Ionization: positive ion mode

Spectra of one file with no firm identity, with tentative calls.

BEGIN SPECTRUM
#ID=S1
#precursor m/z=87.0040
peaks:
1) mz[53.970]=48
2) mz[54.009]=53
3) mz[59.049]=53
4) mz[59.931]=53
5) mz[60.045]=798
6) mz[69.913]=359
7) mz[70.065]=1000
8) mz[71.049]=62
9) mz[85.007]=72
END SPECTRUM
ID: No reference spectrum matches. Formula: undetermined.

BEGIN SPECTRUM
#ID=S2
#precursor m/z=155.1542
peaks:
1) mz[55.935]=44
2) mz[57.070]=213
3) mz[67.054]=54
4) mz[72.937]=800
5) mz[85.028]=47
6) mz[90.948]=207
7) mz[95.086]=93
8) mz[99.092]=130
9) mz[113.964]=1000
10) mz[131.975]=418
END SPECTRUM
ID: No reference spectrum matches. Formula: undetermined. Neutral losses: C4H8 to 99.092. Fragments with one fitting formula: 99.092 C5H11N2+, 95.086 C7H11+, 67.054 C5H7+, 57.070 C4H9+.

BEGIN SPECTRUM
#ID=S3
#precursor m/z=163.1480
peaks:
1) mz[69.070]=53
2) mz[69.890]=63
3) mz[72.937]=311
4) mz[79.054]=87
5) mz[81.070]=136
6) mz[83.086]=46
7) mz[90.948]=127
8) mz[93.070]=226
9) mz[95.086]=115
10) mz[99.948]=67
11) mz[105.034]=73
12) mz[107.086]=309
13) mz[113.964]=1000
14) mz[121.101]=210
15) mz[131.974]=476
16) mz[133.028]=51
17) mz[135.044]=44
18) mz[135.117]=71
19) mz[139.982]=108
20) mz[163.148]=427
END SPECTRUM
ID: Tentative composition C12H19+. This spectrum alone may not be enough to confirm it.

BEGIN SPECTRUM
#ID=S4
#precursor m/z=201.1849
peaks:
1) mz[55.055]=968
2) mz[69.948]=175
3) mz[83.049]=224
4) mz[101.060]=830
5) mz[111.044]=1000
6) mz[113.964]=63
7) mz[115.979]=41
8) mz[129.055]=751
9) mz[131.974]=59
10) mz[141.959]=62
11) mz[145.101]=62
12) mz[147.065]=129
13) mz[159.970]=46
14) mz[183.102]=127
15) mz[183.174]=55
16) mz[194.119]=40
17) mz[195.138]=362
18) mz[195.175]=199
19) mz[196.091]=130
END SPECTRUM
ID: Ion C12H25O2+, likely [M+H]+ of C12H24O2; structure open. Some main peaks are unassigned, so the spectrum may be mixed.

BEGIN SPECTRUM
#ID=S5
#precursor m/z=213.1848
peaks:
1) mz[55.055]=98 [C4H7+]
2) mz[57.070]=124 [C4H9+]
3) mz[67.054]=300 [C5H7+]
4) mz[69.070]=195 [C5H9+]
5) mz[71.049]=167 [C4H7O+]
6) mz[81.070]=1000 [C6H9+]
7) mz[83.086]=129 [C6H11+]
8) mz[93.070]=93 [C7H9+]
9) mz[94.074]=87
10) mz[95.086]=625 [C7H11+]
11) mz[96.089]=698
12) mz[107.086]=86 [C8H11+]
13) mz[108.089]=144
14) mz[109.101]=118 [C8H13+]
15) mz[122.104]=230
16) mz[136.120]=156
17) mz[178.167]=220
18) mz[194.118]=61
19) mz[194.163]=85
20) mz[195.104]=106
21) mz[195.137]=324
22) mz[195.174]=219 [C13H23O+]
END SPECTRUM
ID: Ion C13H25O2+, likely [M+H]+ of C13H24O2; structure open.

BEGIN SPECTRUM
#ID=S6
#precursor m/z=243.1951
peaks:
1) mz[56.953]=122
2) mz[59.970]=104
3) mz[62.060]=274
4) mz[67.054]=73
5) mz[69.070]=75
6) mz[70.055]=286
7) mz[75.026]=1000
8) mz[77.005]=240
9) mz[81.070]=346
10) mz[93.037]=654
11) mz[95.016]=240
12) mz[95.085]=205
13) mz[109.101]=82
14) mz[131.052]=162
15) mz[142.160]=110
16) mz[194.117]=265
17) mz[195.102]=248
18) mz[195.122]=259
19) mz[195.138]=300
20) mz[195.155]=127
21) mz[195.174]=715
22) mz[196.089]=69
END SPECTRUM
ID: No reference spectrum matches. Formula: undetermined. Fragments with one fitting formula: 109.101 C8H13+, 95.085 C7H11+, 81.070 C6H9+, 69.070 C5H9+, 67.054 C5H7+.

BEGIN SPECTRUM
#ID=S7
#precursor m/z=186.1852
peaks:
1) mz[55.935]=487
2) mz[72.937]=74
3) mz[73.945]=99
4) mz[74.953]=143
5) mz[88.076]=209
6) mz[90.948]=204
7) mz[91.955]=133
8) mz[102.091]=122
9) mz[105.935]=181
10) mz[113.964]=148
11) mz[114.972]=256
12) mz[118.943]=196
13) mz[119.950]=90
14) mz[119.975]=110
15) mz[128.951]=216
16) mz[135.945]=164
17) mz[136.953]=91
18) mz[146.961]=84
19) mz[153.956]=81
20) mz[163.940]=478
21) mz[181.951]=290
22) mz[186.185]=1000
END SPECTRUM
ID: Composition C11H24NO+; not identified further. Some main peaks are unassigned, so the spectrum may be mixed.

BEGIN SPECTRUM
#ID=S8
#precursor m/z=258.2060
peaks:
1) mz[85.101]=86 [C6H13+]
2) mz[95.086]=65 [C7H11+]
3) mz[113.096]=172 [C7H13O+]
4) mz[163.885]=57
5) mz[180.889]=65
6) mz[194.119]=84
7) mz[195.119]=115
8) mz[195.139]=446 [C12H19O2+]
9) mz[195.174]=1000 [C13H23O+]
10) mz[197.891]=220
11) mz[205.158]=58
12) mz[215.902]=174
13) mz[223.170]=376 [C14H23O2+]
14) mz[231.138]=188
15) mz[241.180]=271 [C14H25O3+]
16) mz[253.881]=397
END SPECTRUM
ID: Ion C14H28NO3+, likely [M+NH4]+ of C14H24O3; structure open.
